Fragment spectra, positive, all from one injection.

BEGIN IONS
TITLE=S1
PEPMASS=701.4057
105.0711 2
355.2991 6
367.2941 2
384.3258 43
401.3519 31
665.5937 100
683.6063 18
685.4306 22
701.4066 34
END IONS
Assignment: Ion formula probably C42H63KO4P+. This ion alone may not settle the call. Some main peaks are unassigned, so the spectrum may be mixed. Elutes at 10.9 min.

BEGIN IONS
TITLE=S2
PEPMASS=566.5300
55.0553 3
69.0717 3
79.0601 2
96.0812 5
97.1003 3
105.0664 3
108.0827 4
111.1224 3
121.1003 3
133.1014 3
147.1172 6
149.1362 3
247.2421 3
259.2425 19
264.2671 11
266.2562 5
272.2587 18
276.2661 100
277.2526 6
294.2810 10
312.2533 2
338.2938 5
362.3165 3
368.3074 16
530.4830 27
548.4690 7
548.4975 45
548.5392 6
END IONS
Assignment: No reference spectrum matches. Tentative formulas, best first: C39H68NO+, score 0.66. If right, neutral C39H67NO, [M+H]+. Assuming C39H68NO+: fragment formulas: 294.2810 C19H36NO+, 277.2526 C19H33O+, 276.2661 C19H34N+, 264.2671 C18H34N+, 259.2425 C19H31+, 147.1172 C11H15+, 96.0812 C6H10N+. Elutes at 10.9 min.

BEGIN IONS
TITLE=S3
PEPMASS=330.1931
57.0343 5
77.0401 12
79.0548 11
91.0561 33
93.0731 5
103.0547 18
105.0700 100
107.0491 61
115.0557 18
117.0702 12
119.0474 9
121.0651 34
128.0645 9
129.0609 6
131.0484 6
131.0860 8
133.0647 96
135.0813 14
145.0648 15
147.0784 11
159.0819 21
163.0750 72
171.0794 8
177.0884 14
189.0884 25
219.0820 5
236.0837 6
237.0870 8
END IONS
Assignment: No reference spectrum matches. Formula: undetermined. Low-mass fragments fit 131.0860 C10H11+, 117.0702 C9H9+, 105.0700 C8H9+, 103.0547 C8H7+, 79.0548 C6H7+, 57.0343 C3H5O+. Elutes at 10.9 min.

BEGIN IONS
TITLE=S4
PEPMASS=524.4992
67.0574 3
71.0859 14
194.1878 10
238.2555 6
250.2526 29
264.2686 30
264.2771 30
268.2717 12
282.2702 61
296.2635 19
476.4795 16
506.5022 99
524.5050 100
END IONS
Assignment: Ion formula probably C33H66NO3+. A better scan would help confirm this. Elutes at 11.0 min.

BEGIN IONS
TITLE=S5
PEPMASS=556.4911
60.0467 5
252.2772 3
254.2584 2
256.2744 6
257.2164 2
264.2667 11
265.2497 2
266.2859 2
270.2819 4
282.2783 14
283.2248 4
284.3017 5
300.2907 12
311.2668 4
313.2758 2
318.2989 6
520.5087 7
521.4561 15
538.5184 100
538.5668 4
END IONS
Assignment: Ion formula probably C33H66NO5+. Elutes at 11.0 min.

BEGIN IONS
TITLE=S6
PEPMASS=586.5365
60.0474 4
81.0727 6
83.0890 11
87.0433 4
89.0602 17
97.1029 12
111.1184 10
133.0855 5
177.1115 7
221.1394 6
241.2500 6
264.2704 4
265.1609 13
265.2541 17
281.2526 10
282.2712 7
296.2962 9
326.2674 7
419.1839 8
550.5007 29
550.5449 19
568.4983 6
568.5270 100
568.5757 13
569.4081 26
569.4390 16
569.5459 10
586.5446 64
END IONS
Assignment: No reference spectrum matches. Tentative formulas, best first: C35H72NO5+, score 0.82. If right, neutral C35H71NO5, [M+H]+. Assuming C35H72NO5+: assigned ions: 568.5270 C35H70NO4+, 296.2962 C19H38NO+, 265.2541 C18H33O+, 264.2704 C18H34N+, 111.1184 C8H15+. Mass differences fit H2O to 568.5270. Elutes at 11.1 min.

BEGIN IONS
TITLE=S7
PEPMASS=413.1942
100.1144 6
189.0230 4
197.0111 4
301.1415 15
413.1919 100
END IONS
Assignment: Ion formula probably C22H30NaO6+. Elutes at 11.1 min.

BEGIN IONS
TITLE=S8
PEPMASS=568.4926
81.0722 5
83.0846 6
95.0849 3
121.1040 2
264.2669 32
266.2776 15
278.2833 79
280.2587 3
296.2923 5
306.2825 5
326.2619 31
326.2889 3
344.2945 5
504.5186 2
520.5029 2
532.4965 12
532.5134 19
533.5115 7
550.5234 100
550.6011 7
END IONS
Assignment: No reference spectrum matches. Formula: undetermined. Mass differences fit HCl to 532.5134. Low-mass fragments fit 83.0846 C6H11+. Elutes at 11.2 min.

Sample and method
Source given for the study: unidentified soil organisms
Instrument: TripleTOF 5600
Method: positive mode, TripleTOF 5600
Material: soil
Dataset: Nitrogen deposition soil samples
Tags: untargeted soil metabolomics
MassIVE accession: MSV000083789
